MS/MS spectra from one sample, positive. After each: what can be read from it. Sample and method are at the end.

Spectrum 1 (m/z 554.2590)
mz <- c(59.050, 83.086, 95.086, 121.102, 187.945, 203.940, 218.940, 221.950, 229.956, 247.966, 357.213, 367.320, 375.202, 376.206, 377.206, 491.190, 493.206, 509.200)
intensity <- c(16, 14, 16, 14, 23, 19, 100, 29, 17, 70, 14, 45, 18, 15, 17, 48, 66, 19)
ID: Small ions: 121.102 C9H13+, 95.086 C7H11+, 83.086 C6H11+. Retention 40.8 min.

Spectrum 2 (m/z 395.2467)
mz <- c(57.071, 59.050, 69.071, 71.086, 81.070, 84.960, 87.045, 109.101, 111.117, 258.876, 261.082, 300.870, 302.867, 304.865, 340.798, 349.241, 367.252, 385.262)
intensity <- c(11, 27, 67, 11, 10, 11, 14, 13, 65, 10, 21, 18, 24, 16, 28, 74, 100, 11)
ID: Precursor loses CO to 367.252. Formula candidates: C19H39O6S+, score 0.55. If right, neutral C19H38O6S, [M+H]+. Under C19H39O6S+: fragment formulas: 367.252 C18H39O5S+, 349.241 C18H37O4S+, 111.117 C8H15+, 109.101 C8H13+, 87.045 C4H7O2+, 81.070 C6H9+, 71.086 C5H11+, 69.071 C5H9+, 59.050 C3H7O+, 57.071 C4H9+. Retention 40.9 min.

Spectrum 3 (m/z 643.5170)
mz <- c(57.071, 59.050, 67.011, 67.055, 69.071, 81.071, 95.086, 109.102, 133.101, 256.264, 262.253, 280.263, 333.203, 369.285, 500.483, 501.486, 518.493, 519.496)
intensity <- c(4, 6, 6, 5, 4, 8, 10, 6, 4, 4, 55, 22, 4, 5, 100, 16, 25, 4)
ann <- c(NA, "C3H7O+", NA, "C5H7+", "C5H9+", "C6H9+", "C7H11+", "C8H13+", NA, NA, "C18H32N+", "C18H34NO+", NA, NA, "C34H62NO+", NA, "C34H64NO2+", NA)
ID: Tentatively CCCCCCCCCC=CCCC=CC(O)C(COP(=O)(O)CCN)NC(=O)CCCCCCCCCCCCCCC or a related isomer (C36H71N2O5P, [M+H]+). Retention 41.1 min.
Chance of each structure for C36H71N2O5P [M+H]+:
  CCCCCCCCCC=CCCC=CC(O)C(COP(=O)(O)CCN)NC(=O)CCCCCCCCCCCCCCC, p=0.38
  not listed, p=0.62

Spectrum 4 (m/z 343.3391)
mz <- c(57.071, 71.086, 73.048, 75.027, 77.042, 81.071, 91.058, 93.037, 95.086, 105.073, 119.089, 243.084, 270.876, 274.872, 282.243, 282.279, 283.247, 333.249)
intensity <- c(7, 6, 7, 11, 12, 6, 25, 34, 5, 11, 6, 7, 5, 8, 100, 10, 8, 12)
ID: Small ions: 81.071 C6H9+, 71.086 C5H11+. Retention 41.1 min.

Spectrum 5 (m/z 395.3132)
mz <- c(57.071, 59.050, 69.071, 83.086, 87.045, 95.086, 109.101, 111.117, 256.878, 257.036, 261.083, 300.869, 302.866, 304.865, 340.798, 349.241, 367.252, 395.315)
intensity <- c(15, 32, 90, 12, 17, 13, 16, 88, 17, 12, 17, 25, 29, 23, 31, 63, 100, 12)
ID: Small ions: 111.117 C8H15+, 109.101 C8H13+, 95.086 C7H11+, 87.045 C4H7O2+, 83.086 C6H11+, 69.071 C5H9+. Retention 41.1 min.

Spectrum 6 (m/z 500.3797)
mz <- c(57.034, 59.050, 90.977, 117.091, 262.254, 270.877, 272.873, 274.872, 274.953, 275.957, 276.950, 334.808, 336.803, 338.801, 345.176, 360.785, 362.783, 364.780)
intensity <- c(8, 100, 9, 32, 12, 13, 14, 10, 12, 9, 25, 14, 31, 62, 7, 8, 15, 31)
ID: Composition C24H54NO9+; not identified further. This ion alone may not settle the call. Much of the strong signal is not assigned to this ion. Retention 41.3 min.

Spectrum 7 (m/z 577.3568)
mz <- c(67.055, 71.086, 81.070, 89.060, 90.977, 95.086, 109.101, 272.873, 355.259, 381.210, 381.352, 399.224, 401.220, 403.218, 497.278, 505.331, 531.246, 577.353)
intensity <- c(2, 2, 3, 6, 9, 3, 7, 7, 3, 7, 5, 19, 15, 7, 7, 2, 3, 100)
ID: Small ions: 109.101 C8H13+, 95.086 C7H11+, 89.060 C4H9O2+, 81.070 C6H9+, 71.086 C5H11+, 67.055 C5H7+. Commonly read as 89.060 (polyethylene glycol unit), though other structures fit. Retention 41.3 min.

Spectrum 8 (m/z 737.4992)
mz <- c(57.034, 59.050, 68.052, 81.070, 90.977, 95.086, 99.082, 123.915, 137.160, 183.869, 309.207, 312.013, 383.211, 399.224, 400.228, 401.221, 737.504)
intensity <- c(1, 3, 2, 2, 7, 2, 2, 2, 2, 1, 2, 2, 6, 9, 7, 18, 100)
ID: Small ions: 95.086 C7H11+, 81.070 C6H9+, 57.034 C3H5O+. Retention 41.4 min.

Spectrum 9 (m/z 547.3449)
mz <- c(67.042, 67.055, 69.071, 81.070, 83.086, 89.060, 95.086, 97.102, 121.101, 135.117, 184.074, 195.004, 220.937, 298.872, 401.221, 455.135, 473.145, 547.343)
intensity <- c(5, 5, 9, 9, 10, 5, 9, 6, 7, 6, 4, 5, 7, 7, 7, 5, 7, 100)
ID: Small ions: 135.117 C10H15+, 121.101 C9H13+, 97.102 C7H13+, 95.086 C7H11+, 89.060 C4H9O2+, 83.086 C6H11+, 81.070 C6H9+, 67.055 C5H7+. Commonly read as 89.060 (polyethylene glycol unit), though other structures fit. Retention 41.5 min.

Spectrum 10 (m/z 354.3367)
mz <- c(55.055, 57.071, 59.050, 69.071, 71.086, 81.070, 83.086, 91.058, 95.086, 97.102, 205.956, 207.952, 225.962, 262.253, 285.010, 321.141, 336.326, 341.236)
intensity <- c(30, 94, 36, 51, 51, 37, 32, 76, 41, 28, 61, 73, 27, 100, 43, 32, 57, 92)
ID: Best ion formula, uncertain: C22H44NO2+. Much of the strong signal is not assigned to this ion. Retention 41.7 min.

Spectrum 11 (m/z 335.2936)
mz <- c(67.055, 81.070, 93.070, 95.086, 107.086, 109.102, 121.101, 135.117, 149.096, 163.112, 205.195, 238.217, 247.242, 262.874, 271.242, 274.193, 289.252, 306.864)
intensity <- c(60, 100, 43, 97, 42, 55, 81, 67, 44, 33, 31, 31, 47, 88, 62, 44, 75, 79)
ann <- c("C5H7+", "C6H9+", "C7H9+", "C7H11+", "C8H11+", "C8H13+", "C9H13+", "C10H15+", "C10H13O+", "C11H15O+", "C15H25+", NA, "C18H31+ (C4H8O2 lost)", NA, "C20H31+ (C2H8O2 lost)", NA, "C20H33O+ (C2H6O lost)", NA)
ID: Best ion formula, uncertain: C22H39O2+. This scan alone may not settle the call. Retention 41.9 min.

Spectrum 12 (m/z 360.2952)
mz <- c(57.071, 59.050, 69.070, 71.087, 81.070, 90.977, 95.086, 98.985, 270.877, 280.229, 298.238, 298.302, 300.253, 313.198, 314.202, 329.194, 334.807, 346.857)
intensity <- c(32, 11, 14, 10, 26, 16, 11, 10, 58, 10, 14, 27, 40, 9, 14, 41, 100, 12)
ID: Small ions: 95.086 C7H11+, 81.070 C6H9+, 69.070 C5H9+. Retention 41.9 min.

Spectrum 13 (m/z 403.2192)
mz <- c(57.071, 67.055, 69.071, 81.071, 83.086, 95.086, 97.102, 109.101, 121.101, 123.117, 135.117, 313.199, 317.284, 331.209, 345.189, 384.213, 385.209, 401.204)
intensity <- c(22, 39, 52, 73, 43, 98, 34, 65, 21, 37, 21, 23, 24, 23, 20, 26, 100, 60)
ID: Precursor loses H2O to 385.209. Small ions: 135.117 C10H15+, 123.117 C9H15+, 121.101 C9H13+, 109.101 C8H13+, 97.102 C7H13+, 95.086 C7H11+, 83.086 C6H11+, 81.071 C6H9+, 69.071 C5H9+, 67.055 C5H7+. Formula candidates: C17H31N4O7+, score 0.29. Retention 42.0 min.

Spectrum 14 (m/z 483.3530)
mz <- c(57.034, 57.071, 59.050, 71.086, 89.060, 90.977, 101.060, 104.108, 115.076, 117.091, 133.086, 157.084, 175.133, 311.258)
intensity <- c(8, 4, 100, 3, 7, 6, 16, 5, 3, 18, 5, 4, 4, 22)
ann <- c("C3H5O+", NA, "C3H7O+", NA, "C4H9O2+", NA, "C5H9O2+", NA, NA, "C6H13O2+", "C6H13O3+", NA, NA, NA)
ID: [M+H]+ of C24H50O9; probably PPG (8), CC(O)COC(C)COC(C)COC(C)COC(C)COC(C)COC(C)COC(C)CO or a near isomer. Class: Organooxygen compounds. Retention 42.1 min.
Chance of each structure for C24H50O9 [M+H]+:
  PPG (8), CC(O)COC(C)COC(C)COC(C)COC(C)COC(C)COC(C)COC(C)CO, p=0.23
  CC(O)COC(C)COC(C)COC(C)COCC(C)OCC(C)OCC(C)OCC(C)O, p=0.13
  not listed, p=0.64

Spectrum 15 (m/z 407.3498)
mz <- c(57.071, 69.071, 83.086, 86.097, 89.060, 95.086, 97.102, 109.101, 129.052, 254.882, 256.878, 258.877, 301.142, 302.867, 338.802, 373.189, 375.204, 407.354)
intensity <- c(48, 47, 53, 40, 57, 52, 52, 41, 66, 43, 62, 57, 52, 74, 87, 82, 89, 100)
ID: Small ions: 109.101 C8H13+, 97.102 C7H13+, 95.086 C7H11+, 89.060 C4H9O2+, 86.097 C5H12N+, 83.086 C6H11+. Commonly read as 89.060 (polyethylene glycol unit), though other structures fit. Retention 42.2 min.

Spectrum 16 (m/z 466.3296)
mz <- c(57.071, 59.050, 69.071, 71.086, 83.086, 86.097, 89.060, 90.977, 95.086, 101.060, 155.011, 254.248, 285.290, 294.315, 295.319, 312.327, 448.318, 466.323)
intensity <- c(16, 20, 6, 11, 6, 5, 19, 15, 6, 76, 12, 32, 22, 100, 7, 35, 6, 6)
ann <- c("C4H9+", "C3H7O+", "C5H9+", "C5H11+", "C6H11+", "C5H12N+", NA, NA, "C7H11+", "C5H9O2+", "C3H8O5P+", "C16H32NO+", NA, "C20H40N+", NA, "C20H42NO+", "C23H47NO5P+ (H2O lost)", NA)
ID: Ion C23H49NO6P+, likely [M+H]+ of C23H48NO6P; structure open. Retention 42.2 min.

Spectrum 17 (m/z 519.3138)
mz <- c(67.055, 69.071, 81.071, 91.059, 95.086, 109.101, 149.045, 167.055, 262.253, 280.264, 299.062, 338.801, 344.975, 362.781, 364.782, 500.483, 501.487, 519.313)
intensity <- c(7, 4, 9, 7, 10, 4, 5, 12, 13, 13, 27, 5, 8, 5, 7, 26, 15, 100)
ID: Likely siloxane background ion. This scan alone may not settle the call. Retention 42.3 min.

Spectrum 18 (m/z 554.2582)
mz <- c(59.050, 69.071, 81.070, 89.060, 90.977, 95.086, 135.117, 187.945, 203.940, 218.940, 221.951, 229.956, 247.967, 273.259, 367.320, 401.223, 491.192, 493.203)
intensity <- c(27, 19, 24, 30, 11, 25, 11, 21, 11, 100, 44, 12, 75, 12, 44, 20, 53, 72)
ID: Small ions: 135.117 C10H15+, 95.086 C7H11+, 89.060 C4H9O2+, 81.070 C6H9+, 69.071 C5H9+, 59.050 C3H7O+. Commonly read as 89.060 (polyethylene glycol unit), though other structures fit. Retention 42.3 min.

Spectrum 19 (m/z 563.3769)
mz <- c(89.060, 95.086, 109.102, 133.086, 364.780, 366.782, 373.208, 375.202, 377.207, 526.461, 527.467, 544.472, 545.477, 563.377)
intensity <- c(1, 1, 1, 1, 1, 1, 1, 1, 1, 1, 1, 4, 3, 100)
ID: Composition C27H56NaO10+; not identified further. This ion alone may not settle the call. Retention 42.3 min.

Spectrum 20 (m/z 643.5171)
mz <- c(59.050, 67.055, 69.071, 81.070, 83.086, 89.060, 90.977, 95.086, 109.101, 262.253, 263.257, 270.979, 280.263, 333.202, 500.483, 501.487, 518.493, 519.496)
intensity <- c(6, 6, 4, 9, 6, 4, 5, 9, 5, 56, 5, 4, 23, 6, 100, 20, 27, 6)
ann <- c("C3H7O+", "C5H7+", "C5H9+", "C6H9+", "C6H11+", NA, NA, "C7H11+", "C8H13+", "C18H32N+", NA, NA, "C18H34NO+", NA, "C34H62NO+", NA, "C34H64NO2+", NA)
ID: Tentatively CCCCCCCCCC=CCCC=CC(O)C(COP(=O)(O)CCN)NC(=O)CCCCCCCCCCCCCCC or a related isomer (C36H71N2O5P, [M+H]+). Retention 42.5 min.
Chance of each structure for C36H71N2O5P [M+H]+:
  CCCCCCCCCC=CCCC=CC(O)C(COP(=O)(O)CCN)NC(=O)CCCCCCCCCCCCCCC, p=0.38
  not listed, p=0.62

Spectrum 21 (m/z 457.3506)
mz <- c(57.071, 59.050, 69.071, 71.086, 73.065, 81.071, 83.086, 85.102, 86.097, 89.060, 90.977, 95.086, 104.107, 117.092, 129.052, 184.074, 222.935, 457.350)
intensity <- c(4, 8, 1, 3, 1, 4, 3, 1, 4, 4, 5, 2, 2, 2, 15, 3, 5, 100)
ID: Small ions: 117.092 C6H13O2+, 104.107 C5H14NO+, 95.086 C7H11+, 89.060 C4H9O2+, 86.097 C5H12N+, 85.102 C6H13+, 83.086 C6H11+, 81.071 C6H9+, 73.065 C4H9O+, 71.086 C5H11+, 69.071 C5H9+. Commonly read as 89.060 (polyethylene glycol unit), though other structures fit. Retention 42.7 min.

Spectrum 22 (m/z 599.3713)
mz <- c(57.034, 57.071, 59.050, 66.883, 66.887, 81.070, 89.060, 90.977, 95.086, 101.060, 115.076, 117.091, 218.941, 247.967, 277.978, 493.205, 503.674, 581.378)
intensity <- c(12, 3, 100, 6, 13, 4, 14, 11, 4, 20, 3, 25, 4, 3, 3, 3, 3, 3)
ann <- c("C3H5O+", NA, "C3H7O+", NA, NA, "C6H9+", NA, NA, NA, "C5H9O2+", NA, "C6H13O2+", NA, NA, NA, NA, NA, NA)
ID: Ion C34H56KO6+, likely [M+K]+ of C34H56O6; structure open. This ion alone may not settle the call. Retention 42.9 min.

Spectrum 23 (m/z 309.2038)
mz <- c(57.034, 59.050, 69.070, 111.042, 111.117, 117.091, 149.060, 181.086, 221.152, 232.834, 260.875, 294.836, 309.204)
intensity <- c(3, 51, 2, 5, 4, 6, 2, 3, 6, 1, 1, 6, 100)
ann <- c("C3H5O+", "C3H7O+", "C5H9+", "C4H8NaO2+", "C8H15+", "C6H13O2+", NA, NA, "C12H22NaO2+ (C4H8O2 lost)", NA, NA, NA, "precursor")
ID: Tentatively 2,2,4-Trimethyl-1,3-pentadienol diisobutyrate, CC(C)C(=O)OCC(C)(C)C(OC(=O)C(C)C)C(C)C or a related isomer (C16H30O4, [M+Na]+). Retention 43.0 min.
Chance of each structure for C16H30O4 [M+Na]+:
  2,2,4-Trimethyl-1,3-pentadienol diisobutyrate, CC(C)C(=O)OCC(C)(C)C(OC(=O)C(C)C)C(C)C, p=0.30
  not listed, p=0.70

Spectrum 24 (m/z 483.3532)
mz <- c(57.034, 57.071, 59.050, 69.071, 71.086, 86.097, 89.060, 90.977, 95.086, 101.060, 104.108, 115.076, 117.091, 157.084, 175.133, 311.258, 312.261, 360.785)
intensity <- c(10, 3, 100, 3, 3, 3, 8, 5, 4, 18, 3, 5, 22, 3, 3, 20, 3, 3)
ann <- c("C3H5O+", NA, "C3H7O+", NA, NA, NA, "C4H9O2+", NA, NA, "C5H9O2+", NA, "C6H11O2+", "C6H13O2+", NA, NA, NA, NA, NA)
ID: [M+H]+ of C24H50O9; probably PPG (8), CC(O)COC(C)COC(C)COC(C)COC(C)COC(C)COC(C)COC(C)CO or a near isomer. Class: Organooxygen compounds. Retention 43.0 min.
Chance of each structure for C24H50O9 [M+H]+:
  PPG (8), CC(O)COC(C)COC(C)COC(C)COC(C)COC(C)COC(C)COC(C)CO, p=0.23
  CC(O)COC(C)COC(C)COC(C)COCC(C)OCC(C)OCC(C)OCC(C)O, p=0.13
  not listed, p=0.64

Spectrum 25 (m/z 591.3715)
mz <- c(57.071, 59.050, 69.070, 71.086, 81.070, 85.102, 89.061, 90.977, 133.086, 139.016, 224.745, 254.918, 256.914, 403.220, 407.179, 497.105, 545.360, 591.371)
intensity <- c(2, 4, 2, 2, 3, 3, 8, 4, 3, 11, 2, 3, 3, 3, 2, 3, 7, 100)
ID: Small ions: 133.086 C6H13O3+, 89.061 C4H9O2+, 85.102 C6H13+, 81.070 C6H9+, 69.070 C5H9+. Commonly read as 133.086 (polyethylene glycol unit), 89.061 (polyethylene glycol unit), though other structures fit. Retention 43.1 min.

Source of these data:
Organism: Bathymodiolus azoricus
Instrument: Q Exactive
Preparation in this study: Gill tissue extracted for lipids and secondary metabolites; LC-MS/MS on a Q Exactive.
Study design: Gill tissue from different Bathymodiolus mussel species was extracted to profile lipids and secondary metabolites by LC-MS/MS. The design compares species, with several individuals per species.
Material: gill tissue
Project: Bathymodiolus comp
Keywords: metabolomics
